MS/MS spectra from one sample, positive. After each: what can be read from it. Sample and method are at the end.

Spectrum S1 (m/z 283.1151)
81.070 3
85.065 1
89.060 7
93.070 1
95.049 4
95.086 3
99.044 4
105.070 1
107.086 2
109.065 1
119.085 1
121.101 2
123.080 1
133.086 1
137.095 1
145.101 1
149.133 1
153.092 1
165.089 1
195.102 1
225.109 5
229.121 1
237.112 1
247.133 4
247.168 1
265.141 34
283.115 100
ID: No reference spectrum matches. No formula scored well. Fragments with one fitting formula: 107.086 C8H11+, 99.044 C5H7O2+, 95.086 C7H11+, 89.060 C4H9O2+, 81.070 C6H9+. Possible markers: 89.060 (polyethylene glycol unit). It comes off at 7.0 min.

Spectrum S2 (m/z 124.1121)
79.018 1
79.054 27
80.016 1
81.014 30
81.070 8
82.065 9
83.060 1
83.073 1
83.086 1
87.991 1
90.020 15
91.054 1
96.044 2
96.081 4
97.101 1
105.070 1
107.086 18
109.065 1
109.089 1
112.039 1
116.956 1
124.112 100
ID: C8H14N+; most likely C8H13N as [M+H]+. No structure assigned. It comes off at 7.2 min.
Assigned peaks: m/z 79.054 C6H7+ (loss of C2H7N); m/z 81.070 C6H9+ (loss of C2H5N); m/z 82.065 C5H8N+ (loss of C3H6); m/z 83.086 C6H11+ (loss of C2H3N); m/z 96.081 C6H10N+ (loss of C2H4); m/z 107.086 C8H11+ (loss of NH3); m/z 124.112 C8H14N+ (precursor)

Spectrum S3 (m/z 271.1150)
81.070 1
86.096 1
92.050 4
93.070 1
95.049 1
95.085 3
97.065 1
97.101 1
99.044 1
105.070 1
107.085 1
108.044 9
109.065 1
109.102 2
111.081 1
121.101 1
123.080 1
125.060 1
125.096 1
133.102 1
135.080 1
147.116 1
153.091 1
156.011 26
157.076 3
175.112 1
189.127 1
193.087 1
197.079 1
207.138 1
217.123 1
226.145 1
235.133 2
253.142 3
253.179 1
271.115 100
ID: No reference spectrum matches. No formula scored well. Fragments with one fitting formula: 121.101 C9H13+, 109.102 C8H13+, 105.070 C8H9+, 95.085 C7H11+, 92.050 C6H6N+. It comes off at 7.2 min.

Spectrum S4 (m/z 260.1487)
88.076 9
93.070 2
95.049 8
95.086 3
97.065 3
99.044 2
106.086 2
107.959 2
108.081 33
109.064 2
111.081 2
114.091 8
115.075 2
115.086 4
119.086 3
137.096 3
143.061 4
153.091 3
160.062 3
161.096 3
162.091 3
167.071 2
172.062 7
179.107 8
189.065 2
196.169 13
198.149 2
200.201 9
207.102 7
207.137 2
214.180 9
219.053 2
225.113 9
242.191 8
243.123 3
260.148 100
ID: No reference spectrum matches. Tentative formulas, best first: C12H22NO5+ 0.37. Neutral losses: H2O + NH3 to 225.113, C6H10O4 to 114.091. Fragments with one fitting formula: 119.086 C9H11+, 115.086 C5H11N2O+, 108.081 C7H10N+, 106.086 C4H12NO2+, 99.044 C5H7O2+, 95.086 C7H11+, 93.070 C7H9+, 88.076 C4H10NO+. It comes off at 7.2 min.

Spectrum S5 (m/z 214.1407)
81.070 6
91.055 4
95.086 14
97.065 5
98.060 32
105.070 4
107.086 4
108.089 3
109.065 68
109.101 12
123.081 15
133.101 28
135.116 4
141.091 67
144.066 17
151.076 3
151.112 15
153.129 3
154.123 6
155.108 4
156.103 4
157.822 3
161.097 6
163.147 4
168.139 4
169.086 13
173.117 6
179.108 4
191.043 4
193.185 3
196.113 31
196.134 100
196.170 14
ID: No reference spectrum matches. No formula scored well. It comes off at 7.1 min.

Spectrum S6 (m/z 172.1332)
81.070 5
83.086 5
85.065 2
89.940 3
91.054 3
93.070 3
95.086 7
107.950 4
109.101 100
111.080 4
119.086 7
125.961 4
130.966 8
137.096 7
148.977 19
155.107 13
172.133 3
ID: C9H18NO2+; most likely C9H14O2 as [M+NH4]+. No structure assigned. It comes off at 7.3 min.
Assigned peaks: m/z 81.070 C6H9+ (loss of C3H9NO2); m/z 83.086 C6H11+ (loss of C3H7NO2); m/z 95.086 C7H11+ (loss of C2H7NO2); m/z 109.101 C8H13+ (loss of CH5NO2); m/z 111.080 C7H11O+ (loss of C2H7NO); m/z 119.086 C9H11+ (loss of 2 H2O + NH3); m/z 137.096 C9H13O+ (loss of H2O + NH3); m/z 155.107 C9H15O2+ (loss of NH3); m/z 172.133 C9H18NO2+ (precursor)

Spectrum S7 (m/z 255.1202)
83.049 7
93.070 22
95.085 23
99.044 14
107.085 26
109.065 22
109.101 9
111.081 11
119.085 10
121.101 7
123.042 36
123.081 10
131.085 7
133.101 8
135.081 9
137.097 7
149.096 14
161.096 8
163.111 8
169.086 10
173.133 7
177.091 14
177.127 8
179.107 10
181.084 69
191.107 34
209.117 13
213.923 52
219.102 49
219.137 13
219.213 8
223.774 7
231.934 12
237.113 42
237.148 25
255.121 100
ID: C11H20NaO5+; most likely C11H20O5 as [M+Na]+. No structure assigned. A better scan would help confirm this. It comes off at 7.2 min.
Assigned peaks: m/z 83.049 C5H7O+; m/z 93.070 C7H9+; m/z 95.085 C7H11+; m/z 99.044 C5H7O2+; m/z 107.085 C8H11+; m/z 109.065 C7H9O+; m/z 109.101 C8H13+; m/z 111.081 C7H11O+; m/z 119.085 C9H11+; m/z 121.101 C9H13+; m/z 123.042 C5H8NaO2+; m/z 123.081 C8H11O+; m/z 131.085 C10H11+; m/z 133.101 C10H13+; m/z 135.081 C9H11O+; m/z 137.097 C9H13O+; m/z 149.096 C10H13O+; m/z 161.096 C11H13O+ (loss of H7NaO4); m/z 163.111 C11H15O+ (loss of H5NaO4); m/z 169.086 C9H13O3+ (loss of C2H7NaO2); m/z 177.091 C11H13O2+ (loss of H7NaO3); m/z 179.107 C11H15O2+ (loss of H5NaO3); m/z 181.084 C8H14NaO3+ (loss of C3H6O2); m/z 255.121 C11H20NaO5+ (precursor)

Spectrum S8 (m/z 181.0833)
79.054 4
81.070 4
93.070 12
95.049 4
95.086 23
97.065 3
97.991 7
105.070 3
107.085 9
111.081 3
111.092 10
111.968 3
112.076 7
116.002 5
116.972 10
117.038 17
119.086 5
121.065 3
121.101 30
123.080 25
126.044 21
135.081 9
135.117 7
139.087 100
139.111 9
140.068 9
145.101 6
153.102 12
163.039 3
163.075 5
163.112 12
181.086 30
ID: Tentative composition C8H14NaO3+. The call may need more than this one scan. Much of the strong signal is not assigned to this ion. It comes off at 7.4 min.

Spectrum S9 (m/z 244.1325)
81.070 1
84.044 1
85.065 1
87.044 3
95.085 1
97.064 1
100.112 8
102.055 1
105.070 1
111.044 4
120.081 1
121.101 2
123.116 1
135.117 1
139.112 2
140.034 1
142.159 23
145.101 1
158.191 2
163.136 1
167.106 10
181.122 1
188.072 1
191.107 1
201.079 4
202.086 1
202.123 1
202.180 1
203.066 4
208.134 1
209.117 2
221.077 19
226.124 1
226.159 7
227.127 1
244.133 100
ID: Tentative composition C15H18NO2+. It comes off at 7.4 min.

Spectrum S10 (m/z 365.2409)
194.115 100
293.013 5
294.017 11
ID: Tentative composition C18H34N2NaO4+. It comes off at 7.4 min.
Assigned peaks: m/z 194.115 C9H17NNaO2+

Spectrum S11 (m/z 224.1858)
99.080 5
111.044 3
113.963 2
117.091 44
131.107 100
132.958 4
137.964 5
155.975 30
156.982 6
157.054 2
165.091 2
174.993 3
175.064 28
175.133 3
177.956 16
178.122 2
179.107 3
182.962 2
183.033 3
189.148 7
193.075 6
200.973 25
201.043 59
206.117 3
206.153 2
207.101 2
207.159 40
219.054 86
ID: C10H26NO4+; most likely C10H22O4 as [M+NH4]+. No structure assigned. Much of the strong signal is not assigned to this ion. It comes off at 7.3 min.

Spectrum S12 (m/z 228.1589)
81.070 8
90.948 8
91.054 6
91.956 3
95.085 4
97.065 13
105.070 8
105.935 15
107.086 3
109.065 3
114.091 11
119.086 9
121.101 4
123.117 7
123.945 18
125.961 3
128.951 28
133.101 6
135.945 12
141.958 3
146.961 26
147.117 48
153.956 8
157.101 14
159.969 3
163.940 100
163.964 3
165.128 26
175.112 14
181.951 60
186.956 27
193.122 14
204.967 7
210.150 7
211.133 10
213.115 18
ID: C12H22NO3+; most likely C12H18O3 as [M+NH4]+. No structure assigned. It comes off at 7.3 min.

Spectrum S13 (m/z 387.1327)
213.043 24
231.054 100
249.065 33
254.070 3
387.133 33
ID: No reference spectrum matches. Tentative formulas, best first: C23H19N2O4+ 0.15. It comes off at 7.5 min.

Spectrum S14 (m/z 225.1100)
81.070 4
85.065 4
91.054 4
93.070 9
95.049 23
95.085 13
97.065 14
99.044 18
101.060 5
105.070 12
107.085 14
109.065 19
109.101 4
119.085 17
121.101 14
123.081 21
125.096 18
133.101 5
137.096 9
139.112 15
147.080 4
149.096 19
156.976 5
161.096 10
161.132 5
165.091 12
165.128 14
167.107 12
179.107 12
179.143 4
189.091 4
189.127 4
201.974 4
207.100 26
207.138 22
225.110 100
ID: Tentative composition C10H18NaO4+. The call may need more than this one scan. It comes off at 7.1 min.
Assigned peaks: m/z 81.070 C6H9+; m/z 85.065 C5H9O+; m/z 91.054 C7H7+; m/z 93.070 C7H9+; m/z 95.049 C6H7O+; m/z 95.085 C7H11+; m/z 97.065 C6H9O+; m/z 99.044 C5H7O2+; m/z 101.060 C5H9O2+; m/z 105.070 C8H9+; m/z 107.085 C8H11+; m/z 109.065 C7H9O+; m/z 109.101 C8H13+; m/z 119.085 C9H11+; m/z 121.101 C9H13+; m/z 123.081 C8H11O+; m/z 125.096 C8H13O+; m/z 133.101 C10H13+ (loss of H5NaO4); m/z 137.096 C9H13O+ (loss of CH5NaO3); m/z 139.112 C9H15O+ (loss of CH3NaO3); m/z 147.080 C10H11O+ (loss of H7NaO3); m/z 149.096 C10H13O+ (loss of H5NaO3); m/z 165.091 C10H13O2+ (loss of H5NaO2); m/z 167.107 C10H15O2+ (loss of H3NaO2); m/z 207.100 C10H16NaO3+ (loss of H2O); m/z 225.110 C10H18NaO4+ (precursor)

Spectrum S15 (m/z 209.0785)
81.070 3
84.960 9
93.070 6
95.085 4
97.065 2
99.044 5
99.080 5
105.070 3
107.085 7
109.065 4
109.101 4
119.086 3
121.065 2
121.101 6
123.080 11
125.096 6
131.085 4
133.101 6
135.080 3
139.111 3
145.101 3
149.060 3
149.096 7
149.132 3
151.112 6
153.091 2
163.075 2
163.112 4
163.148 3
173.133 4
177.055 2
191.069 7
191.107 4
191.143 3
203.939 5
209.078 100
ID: C9H14NaO4+; most likely C9H14O4 as [M+Na]+. No structure assigned. This ion alone may not settle the call. It comes off at 7.3 min.
Assigned peaks: m/z 81.070 C6H9+; m/z 93.070 C7H9+; m/z 95.085 C7H11+; m/z 97.065 C6H9O+; m/z 99.044 C5H7O2+; m/z 99.080 C6H11O+; m/z 105.070 C8H9+; m/z 107.085 C8H11+; m/z 109.065 C7H9O+; m/z 121.065 C8H9O+ (loss of CH5NaO3); m/z 123.080 C8H11O+ (loss of CH3NaO3); m/z 125.096 C8H13O+ (loss of CHNaO3); m/z 135.080 C9H11O+ (loss of H3NaO3); m/z 149.060 C9H9O2+ (loss of H5NaO2); m/z 209.078 C9H14NaO4+ (precursor)

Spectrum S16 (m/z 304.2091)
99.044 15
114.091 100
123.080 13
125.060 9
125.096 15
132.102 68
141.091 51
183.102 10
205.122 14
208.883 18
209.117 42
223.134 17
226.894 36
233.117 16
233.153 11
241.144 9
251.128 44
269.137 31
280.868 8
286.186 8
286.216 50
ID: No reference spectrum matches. No formula scored well. Fragments with one fitting formula: 99.044 C5H7O2+. It comes off at 7.4 min.
